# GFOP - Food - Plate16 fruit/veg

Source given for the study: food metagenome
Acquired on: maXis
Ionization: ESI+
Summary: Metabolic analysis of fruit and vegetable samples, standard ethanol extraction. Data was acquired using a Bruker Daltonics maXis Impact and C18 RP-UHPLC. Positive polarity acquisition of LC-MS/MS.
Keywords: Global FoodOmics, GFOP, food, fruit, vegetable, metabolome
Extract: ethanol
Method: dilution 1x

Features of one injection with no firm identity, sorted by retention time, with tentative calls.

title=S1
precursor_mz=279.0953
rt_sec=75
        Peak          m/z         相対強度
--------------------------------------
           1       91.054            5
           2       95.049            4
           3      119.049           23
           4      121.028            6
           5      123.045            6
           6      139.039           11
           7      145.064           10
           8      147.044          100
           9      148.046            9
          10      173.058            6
By mass alone: 139.039 C7H7O3+, 123.045 C7H7O2+, 119.049 C8H7O+. Candidate ion formulas, none certain: C11H14F3N2O3+ (score 0.08, explains 73%).

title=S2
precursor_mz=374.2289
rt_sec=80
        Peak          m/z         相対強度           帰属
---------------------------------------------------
           1       86.097          100    C5H12N+
           2      116.069            9
           3      136.073           10
           4      137.060           26    C8H9O2+
           5      147.044           15    C9H7O2+
           6      148.062           20
           7      151.039           24    C8H7O3+
           8      199.182           45
           9      213.121           12
          10      261.145           21 C11H21N2O5+
Tentative composition C17H32N3O6+.
Ranked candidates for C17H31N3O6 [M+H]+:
Ile-Ile-Glu, CCC(C)C(N)C(=O)NC(C(=O)NC(CCC(=O)O)C(=O)O)C(C)CC, p=23%
Leu-Leu-Glu, CC(C)CC(N)C(=O)NC(CC(C)C)C(=O)NC(CCC(=O)O)C(=O)O, p=11%
Ile-Leu-Glu, CCC(C)C(N)C(=O)NC(CC(C)C)C(=O)NC(CCC(=O)O)C(=O)O, p=5%
Leu-Ile-Glu, CCC(C)C(NC(=O)C(N)CC(C)C)C(=O)NC(CCC(=O)O)C(=O)O, p=4%
none of these, p=57%

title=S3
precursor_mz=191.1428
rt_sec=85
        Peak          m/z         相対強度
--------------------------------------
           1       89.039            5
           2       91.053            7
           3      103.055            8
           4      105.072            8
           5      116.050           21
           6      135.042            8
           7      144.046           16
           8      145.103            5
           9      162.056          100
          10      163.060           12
By mass alone: 103.055 C8H7+, 89.039 C7H5+.
